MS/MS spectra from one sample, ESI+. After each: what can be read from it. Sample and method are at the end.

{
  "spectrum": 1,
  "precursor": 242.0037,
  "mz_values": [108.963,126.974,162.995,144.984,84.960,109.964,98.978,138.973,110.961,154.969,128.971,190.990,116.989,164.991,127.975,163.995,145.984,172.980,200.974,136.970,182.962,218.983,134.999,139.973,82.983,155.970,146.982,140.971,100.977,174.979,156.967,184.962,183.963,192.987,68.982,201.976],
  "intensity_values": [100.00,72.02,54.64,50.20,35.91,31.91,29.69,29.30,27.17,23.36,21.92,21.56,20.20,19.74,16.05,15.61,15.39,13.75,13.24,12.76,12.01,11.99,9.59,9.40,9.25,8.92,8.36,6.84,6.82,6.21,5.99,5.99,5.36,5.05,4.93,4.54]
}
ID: Reads as inorganic or metal-containing ion. tR 0.2 min.

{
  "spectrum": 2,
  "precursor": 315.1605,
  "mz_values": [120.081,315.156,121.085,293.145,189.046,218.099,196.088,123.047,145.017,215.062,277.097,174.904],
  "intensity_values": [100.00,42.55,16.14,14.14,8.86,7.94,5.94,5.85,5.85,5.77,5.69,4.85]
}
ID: Reads as metal adduct ion. tR 3.6 min.

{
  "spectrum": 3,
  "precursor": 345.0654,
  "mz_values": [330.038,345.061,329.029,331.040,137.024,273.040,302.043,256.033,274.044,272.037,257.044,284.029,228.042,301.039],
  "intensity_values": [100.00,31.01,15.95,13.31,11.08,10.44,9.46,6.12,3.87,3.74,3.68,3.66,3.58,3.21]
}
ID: Main product ions: 329.029 C16H9O8+, 273.040 C14H9O6+, 137.024 C7H5O3+. Ion formula probably C17H13O8+. tR 5.2 min.

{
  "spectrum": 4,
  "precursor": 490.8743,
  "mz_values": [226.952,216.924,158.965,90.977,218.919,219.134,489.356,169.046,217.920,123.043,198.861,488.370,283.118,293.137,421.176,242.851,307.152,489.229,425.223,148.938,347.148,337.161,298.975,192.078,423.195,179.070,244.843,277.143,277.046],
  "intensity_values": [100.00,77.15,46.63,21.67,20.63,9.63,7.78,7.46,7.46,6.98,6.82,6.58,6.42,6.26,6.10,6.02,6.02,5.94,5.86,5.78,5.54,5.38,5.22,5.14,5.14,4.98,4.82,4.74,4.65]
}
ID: Reads as inorganic or metal-containing ion. tR 11.0 min.

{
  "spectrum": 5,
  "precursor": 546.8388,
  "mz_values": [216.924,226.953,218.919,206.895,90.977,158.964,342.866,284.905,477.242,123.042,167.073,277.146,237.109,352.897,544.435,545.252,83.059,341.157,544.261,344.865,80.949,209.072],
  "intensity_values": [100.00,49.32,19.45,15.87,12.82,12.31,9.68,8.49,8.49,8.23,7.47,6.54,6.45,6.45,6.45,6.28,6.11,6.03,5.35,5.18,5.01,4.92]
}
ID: Reads as inorganic or metal-containing ion. A better scan would help confirm this. tR 11.9 min.

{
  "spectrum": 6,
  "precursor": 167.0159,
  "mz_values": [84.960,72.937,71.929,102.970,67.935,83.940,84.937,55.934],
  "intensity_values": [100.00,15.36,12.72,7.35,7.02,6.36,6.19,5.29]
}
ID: Reads as inorganic or metal-containing ion. tR 13.5 min.

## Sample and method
Sample origin: Homo sapiens
Mass spectrometer: maXis
Study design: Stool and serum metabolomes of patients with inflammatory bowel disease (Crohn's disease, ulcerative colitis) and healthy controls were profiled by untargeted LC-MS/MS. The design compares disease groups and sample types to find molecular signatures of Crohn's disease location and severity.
Material: feces
Clinical group: Crohn's disease
Data set: IBD 200 Human Fecal and Serum Samples 020520
Accession: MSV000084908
